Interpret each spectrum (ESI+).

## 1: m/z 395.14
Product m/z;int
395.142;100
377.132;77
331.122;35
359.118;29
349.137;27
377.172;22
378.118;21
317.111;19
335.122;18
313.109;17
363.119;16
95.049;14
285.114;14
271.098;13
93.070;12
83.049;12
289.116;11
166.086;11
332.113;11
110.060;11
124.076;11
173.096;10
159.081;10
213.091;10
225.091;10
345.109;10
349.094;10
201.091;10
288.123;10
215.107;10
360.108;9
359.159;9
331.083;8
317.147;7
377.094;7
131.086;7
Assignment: Fragments with one fitting formula: 131.086 C10H11+, 124.076 C7H10NO+, 110.060 C6H8NO+, 95.049 C6H7O+, 93.070 C7H9+, 83.049 C5H7O+. RT 2.8 min.

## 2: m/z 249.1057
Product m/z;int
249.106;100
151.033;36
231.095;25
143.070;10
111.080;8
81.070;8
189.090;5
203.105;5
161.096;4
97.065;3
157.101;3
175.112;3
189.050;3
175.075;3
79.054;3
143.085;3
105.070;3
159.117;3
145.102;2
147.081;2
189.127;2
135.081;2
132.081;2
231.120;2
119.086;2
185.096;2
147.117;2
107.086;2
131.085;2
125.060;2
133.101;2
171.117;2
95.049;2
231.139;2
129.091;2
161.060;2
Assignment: Fragments with one fitting formula: 171.117 C13H15+, 159.117 C12H15+, 157.101 C12H13+, 147.117 C11H15+, 145.102 C11H13+, 135.081 C9H11O+, 133.101 C10H13+, 132.081 C9H10N+, 131.085 C10H11+, 119.086 C9H11+, 111.080 C7H11O+, 107.086 C8H11+, 105.070 C8H9+, 97.065 C6H9O+, 81.070 C6H9+, 79.054 C6H7+. RT 4.7 min.

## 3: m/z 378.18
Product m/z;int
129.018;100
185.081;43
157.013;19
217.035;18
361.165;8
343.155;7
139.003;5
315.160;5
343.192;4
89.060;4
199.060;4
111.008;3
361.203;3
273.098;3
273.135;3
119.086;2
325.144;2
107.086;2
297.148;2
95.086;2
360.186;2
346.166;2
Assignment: Fragments with one fitting formula: 157.013 C6H5O5+, 129.018 C5H5O4+. RT 7.4 min.

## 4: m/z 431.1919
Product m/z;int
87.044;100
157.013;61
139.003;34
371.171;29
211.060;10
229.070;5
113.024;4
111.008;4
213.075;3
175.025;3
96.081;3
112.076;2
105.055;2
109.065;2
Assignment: Fragments with one fitting formula: 157.013 C6H5O5+, 87.044 C4H7O2+. RT 8.2 min.

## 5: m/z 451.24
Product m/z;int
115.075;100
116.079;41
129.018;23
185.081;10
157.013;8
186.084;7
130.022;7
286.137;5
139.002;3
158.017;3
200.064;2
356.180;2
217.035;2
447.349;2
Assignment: Fragments with one fitting formula: 157.013 C6H5O5+, 129.018 C5H5O4+, 115.075 C6H11O2+. RT 8.3 min.

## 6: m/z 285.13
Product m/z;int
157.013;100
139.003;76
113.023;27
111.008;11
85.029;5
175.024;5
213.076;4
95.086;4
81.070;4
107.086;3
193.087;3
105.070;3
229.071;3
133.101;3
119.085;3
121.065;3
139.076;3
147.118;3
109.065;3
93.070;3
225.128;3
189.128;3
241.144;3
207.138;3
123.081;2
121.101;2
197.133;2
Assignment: Unassigned. RT 8.3 min.

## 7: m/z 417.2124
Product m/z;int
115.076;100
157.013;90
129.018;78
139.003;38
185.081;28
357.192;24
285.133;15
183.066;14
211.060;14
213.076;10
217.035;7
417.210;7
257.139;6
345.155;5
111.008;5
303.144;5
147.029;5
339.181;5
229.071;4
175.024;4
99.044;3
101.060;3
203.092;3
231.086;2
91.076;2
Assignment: Fragments with one fitting formula: 157.013 C6H5O5+, 129.018 C5H5O4+, 115.076 C6H11O2+. RT 8.4 min.

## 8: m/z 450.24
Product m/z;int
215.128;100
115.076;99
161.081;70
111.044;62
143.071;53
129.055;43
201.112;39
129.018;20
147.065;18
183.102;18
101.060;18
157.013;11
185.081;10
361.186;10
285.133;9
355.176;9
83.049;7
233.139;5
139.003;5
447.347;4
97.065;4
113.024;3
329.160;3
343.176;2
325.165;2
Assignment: Fragments with one fitting formula: 161.081 C7H13O4+, 157.013 C6H5O5+, 147.065 C6H11O4+, 143.071 C7H11O3+, 129.055 C6H9O3+, 129.018 C5H5O4+, 115.076 C6H11O2+, 111.044 C6H7O2+, 101.060 C5H9O2+, 83.049 C5H7O+. RT 8.8 min.

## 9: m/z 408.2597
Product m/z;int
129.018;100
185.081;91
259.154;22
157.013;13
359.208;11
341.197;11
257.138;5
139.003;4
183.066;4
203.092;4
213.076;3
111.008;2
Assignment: Fragments with one fitting formula: 157.013 C6H5O5+, 129.018 C5H5O4+. RT 9.4 min.

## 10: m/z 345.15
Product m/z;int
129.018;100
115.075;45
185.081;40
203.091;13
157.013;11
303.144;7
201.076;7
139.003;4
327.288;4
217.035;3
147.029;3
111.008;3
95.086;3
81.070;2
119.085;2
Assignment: Fragments with one fitting formula: 157.013 C6H5O5+, 129.018 C5H5O4+, 115.075 C6H11O2+. RT 9.9 min.

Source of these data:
Source given for the study: environmental samples
MS platform: Q Exactive
Study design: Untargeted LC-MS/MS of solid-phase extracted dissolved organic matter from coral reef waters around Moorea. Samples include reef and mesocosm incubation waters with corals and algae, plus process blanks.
Setting: coral reef, Moorea
Material: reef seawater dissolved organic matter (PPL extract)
Extract: solid-phase extraction (PPL)
Dataset: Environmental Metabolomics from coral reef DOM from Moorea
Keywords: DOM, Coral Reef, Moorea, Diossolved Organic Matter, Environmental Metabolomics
